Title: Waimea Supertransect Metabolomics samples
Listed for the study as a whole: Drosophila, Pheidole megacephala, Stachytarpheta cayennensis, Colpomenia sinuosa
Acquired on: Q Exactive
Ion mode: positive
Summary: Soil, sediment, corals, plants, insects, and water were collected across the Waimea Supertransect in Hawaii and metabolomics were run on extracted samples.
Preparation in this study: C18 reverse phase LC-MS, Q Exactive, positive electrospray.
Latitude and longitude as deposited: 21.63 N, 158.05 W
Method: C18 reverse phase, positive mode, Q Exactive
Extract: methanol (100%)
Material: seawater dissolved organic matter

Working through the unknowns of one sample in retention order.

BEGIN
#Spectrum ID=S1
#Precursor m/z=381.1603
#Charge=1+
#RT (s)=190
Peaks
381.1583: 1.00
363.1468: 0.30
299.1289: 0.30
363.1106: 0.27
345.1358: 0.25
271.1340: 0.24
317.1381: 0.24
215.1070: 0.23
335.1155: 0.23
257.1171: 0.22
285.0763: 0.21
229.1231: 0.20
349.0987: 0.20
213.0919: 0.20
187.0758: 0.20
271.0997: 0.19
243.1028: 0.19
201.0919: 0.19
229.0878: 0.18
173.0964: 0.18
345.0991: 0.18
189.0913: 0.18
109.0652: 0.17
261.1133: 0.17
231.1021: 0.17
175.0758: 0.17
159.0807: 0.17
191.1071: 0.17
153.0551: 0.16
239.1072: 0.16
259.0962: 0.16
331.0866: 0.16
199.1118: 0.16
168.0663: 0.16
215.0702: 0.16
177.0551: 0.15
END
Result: Probably not a sample metabolite as such: calcium adduct ion, CaC13H31N3O5S+. This scan alone may not settle the call. (p = 0.72)

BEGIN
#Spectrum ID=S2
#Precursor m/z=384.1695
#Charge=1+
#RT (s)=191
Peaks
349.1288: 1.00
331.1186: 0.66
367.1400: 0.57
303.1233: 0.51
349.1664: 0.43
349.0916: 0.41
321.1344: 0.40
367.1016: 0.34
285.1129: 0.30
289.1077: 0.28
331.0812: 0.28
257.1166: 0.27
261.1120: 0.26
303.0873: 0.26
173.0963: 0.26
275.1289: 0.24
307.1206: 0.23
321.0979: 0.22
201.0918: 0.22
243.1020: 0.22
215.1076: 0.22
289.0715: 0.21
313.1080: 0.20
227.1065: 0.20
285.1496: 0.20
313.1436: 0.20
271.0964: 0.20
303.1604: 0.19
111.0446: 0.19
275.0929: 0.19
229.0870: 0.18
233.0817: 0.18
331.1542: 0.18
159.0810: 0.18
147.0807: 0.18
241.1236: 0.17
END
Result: Small ions: 111.0446 C6H7O2+.

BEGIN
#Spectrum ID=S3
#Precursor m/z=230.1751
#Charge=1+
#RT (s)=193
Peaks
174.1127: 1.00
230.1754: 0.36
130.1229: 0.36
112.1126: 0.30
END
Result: Precursor loses C4H8 to 174.1127. Assigned ions: 174.1127 C8H16NO3+, 130.1229 C7H16NO+. [M+H]+ of C12H23NO3, probably Icaridin, CCC(C)OC(=O)N1CCCCC1CCO. Likely class: Piperidines. (p = 0.81).
Candidates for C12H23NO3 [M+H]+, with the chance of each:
  Icaridin, CCC(C)OC(=O)N1CCCCC1CCO (0.81)
  other (0.19)

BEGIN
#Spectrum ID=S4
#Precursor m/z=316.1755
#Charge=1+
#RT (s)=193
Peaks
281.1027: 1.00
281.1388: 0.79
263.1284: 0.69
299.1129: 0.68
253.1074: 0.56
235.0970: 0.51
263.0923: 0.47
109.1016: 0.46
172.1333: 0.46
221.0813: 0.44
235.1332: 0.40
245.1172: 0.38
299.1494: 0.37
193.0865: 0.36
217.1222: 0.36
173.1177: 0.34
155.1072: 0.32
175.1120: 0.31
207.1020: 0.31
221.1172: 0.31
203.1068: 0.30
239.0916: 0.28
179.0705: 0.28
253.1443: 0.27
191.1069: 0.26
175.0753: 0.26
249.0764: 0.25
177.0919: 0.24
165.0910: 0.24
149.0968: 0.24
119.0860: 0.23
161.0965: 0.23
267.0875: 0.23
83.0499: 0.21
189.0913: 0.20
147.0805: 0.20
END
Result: Precursor loses NH3 to 299.1494, H2O + NH3 to 281.1388. Fragments: 281.1388 C15H21O5+, 263.1284 C15H19O4+, 253.1074 C13H17O5+, 235.0970 C13H15O4+, 172.1333 C9H18NO2+, 109.1016 C8H13+. Ion formula C15H26NO6+; adduct and structure open. (p = 0.99)

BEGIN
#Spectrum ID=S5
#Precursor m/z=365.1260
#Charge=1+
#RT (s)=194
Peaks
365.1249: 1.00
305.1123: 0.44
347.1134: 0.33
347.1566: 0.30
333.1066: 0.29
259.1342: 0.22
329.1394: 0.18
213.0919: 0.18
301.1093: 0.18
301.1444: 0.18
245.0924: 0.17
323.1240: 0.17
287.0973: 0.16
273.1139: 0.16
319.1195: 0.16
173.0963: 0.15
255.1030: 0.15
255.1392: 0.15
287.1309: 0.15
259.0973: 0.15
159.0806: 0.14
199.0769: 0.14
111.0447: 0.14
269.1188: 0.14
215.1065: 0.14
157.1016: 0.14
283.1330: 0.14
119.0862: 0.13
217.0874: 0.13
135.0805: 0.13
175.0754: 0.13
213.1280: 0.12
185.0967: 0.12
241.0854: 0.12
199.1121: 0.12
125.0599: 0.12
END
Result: Small ions: 157.1016 C12H13+, 119.0862 C9H11+, 111.0447 C6H7O2+.

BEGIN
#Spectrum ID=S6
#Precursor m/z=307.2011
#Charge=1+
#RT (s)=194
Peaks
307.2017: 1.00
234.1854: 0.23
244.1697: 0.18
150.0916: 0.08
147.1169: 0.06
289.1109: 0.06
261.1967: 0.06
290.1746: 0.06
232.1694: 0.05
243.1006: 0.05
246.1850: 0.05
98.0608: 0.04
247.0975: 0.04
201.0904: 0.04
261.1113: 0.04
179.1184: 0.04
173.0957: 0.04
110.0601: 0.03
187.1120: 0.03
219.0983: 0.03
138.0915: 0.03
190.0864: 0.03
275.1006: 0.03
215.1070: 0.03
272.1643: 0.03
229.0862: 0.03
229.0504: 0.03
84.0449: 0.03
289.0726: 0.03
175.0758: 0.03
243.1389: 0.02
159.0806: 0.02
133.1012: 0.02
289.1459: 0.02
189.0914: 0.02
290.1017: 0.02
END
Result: Precursor loses NH3 to 290.1746, H2O + NH3 to 272.1643, CH2O2 to 261.1967, C2H5NO2 to 232.1694. Ranked ion formulas (unconfirmed): C17H27N2O3+, score 0.92. The first would be C17H26N2O3 as [M+H]+. Under C17H27N2O3+: fragment formulas: 244.1697 C16H22NO+, 234.1854 C15H24NO+, 150.0916 C9H12NO+, 147.1169 C11H15+.

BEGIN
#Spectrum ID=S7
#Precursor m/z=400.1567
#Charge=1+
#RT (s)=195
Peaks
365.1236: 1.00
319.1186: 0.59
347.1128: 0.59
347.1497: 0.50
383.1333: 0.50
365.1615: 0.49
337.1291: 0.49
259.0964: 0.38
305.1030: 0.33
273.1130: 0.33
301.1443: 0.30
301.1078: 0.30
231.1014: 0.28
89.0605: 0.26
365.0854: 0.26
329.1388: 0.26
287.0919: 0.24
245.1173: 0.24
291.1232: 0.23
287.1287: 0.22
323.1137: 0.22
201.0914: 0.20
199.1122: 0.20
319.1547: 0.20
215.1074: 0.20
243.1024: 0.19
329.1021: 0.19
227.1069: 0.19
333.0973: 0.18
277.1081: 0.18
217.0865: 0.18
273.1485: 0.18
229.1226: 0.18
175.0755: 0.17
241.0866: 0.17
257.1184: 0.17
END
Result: Small ions: 89.0605 C4H9O2+. Commonly read as 89.0605 (polyethylene glycol unit), though other structures fit.

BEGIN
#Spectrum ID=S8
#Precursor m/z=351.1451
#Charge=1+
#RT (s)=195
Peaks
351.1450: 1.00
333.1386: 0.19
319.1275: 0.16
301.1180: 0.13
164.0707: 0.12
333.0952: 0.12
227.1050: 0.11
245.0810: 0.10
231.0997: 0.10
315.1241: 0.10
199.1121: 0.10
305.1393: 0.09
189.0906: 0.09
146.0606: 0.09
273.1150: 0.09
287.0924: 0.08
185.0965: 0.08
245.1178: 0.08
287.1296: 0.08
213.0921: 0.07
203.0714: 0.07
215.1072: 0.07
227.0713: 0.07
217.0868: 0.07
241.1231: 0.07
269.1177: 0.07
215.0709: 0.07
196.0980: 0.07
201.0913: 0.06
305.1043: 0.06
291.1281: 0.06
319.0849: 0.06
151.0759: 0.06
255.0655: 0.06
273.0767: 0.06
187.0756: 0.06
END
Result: Precursor loses 2 H2O to 315.1241, C2H6O to 305.1043, CH2O2 + H2O to 287.1296. Ion C18H23O7+, likely [M+H]+ of C18H22O7; structure open. This scan alone may not settle the call. (p = 0.85).
Candidates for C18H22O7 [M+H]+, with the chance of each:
  CC1C(=O)OC2CC34C5CC(C(C)(C)C)C3C(=O)OC4(C(=O)O5)C21O (0.10)
  CCC1OC(=O)C=C2C3(C)C(O)CC(O)C4(C)C(=O)OC(C43)C3OC213 (in silico) (0.06)
  CC(C)C1OC(=O)C2=C1C(O)C1OC(=O)C3(C)C(O)C4OC4C2(C)C13 (0.05)
  CC(O)C1OC(=O)C=C2C3(C)C(O)CCC4(C)C(=O)OC(C43)C3OC213 (0.05)
  CCc1oc(=O)cc2c1CC1OC(=O)C3(C)C(O)C(O)C(O)C2(C)C13 (0.04)
  other (0.70)

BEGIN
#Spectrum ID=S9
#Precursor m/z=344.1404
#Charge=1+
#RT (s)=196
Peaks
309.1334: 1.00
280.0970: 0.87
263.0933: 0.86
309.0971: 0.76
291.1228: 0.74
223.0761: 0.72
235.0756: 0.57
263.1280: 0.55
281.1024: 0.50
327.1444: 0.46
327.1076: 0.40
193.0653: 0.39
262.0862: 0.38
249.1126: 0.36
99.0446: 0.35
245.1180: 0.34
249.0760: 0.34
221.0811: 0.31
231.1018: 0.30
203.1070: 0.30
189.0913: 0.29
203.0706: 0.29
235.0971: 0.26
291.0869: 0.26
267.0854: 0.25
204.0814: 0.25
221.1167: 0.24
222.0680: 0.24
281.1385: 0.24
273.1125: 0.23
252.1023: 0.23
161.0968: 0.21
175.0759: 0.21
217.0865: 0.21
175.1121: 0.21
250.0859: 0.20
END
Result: Small ions: 99.0446 C5H7O2+.

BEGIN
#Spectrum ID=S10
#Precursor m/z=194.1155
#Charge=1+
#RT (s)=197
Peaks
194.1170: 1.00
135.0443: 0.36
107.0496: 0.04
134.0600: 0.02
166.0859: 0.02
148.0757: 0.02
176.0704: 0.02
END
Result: Ion formula C9H17NNaO2+; adduct and structure open. This ion alone may not settle the call.

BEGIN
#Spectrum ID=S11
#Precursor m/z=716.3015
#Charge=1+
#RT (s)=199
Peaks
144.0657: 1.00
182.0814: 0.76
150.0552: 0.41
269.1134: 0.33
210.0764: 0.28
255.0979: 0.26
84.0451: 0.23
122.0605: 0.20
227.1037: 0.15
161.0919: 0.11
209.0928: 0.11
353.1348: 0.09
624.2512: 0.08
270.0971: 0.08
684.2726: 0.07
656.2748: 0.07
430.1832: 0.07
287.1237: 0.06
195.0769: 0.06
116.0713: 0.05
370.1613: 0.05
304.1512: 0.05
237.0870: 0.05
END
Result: Peaks explained: 182.0814 C9H12NO3+, 144.0657 C6H10NO3+. Tentative composition C30H46N5O15+. (p = 0.54)

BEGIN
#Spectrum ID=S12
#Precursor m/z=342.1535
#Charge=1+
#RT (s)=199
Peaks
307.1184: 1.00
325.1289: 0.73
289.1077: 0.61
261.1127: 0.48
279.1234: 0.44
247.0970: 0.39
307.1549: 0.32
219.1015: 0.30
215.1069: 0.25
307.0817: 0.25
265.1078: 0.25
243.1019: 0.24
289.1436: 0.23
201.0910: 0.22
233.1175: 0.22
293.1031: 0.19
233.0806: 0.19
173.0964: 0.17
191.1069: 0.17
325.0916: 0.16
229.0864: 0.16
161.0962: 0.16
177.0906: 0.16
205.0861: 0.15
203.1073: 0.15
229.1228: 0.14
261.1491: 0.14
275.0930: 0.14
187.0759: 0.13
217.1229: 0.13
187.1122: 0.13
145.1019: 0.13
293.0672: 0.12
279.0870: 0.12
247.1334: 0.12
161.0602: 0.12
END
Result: Probably not a sample metabolite as such: calcium adduct ion, CaC16H29NO2Cl+. (p = 0.54)

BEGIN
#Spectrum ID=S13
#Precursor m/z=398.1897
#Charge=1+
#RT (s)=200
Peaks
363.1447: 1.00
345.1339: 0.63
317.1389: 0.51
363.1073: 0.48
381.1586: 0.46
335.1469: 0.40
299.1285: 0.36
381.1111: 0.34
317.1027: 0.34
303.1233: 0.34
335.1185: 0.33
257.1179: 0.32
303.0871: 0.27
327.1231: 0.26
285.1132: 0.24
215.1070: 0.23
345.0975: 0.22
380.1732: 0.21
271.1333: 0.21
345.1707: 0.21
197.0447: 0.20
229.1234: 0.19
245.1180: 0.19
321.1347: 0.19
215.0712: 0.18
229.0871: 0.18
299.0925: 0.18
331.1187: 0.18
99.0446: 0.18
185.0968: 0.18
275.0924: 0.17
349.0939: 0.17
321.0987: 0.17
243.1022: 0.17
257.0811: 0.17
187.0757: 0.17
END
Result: Likely metal adduct ion. (p = 0.52)

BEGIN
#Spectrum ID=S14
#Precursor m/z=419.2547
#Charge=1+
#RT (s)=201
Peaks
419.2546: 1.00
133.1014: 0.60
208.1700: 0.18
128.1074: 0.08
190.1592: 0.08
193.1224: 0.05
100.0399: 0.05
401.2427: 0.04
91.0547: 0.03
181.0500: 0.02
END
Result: Small ions: 133.1014 C10H13+, 128.1074 C7H14NO+, 100.0399 C4H6NO2+. Ranked ion formulas (unconfirmed): C23H35N2O5+, score 0.89. The first would be C23H34N2O5 as [M+H]+.

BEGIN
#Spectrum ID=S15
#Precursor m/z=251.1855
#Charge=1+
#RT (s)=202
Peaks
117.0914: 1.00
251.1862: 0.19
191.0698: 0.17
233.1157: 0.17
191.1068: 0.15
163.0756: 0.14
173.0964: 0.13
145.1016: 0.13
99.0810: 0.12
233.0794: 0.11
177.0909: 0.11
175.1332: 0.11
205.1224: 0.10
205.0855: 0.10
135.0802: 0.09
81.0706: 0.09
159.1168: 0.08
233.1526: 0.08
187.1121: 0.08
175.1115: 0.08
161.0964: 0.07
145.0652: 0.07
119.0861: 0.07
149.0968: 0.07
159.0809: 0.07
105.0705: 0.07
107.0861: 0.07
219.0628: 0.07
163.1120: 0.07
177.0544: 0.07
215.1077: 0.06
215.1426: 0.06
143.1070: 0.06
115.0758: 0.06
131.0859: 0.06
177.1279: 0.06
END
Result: Ion formula C12H27O5+; adduct and structure open. This scan alone may not settle the call.

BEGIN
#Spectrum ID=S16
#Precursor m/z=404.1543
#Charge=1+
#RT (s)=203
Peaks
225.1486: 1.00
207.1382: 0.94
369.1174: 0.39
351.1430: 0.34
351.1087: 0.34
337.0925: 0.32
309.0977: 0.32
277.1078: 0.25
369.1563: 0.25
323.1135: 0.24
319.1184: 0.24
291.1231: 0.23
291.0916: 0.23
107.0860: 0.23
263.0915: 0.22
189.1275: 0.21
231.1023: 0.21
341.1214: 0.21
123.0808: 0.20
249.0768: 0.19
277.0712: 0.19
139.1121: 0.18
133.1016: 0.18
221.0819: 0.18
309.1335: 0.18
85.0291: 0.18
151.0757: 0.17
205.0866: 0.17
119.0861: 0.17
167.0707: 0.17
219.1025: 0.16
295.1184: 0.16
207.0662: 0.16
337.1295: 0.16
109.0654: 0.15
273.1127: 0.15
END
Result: Precursor loses H2O + NH3 to 369.1174. Small ions: 133.1016 C10H13+, 119.0861 C9H11+, 109.0654 C7H9O+, 107.0860 C8H11+, 85.0291 C4H5O2+.
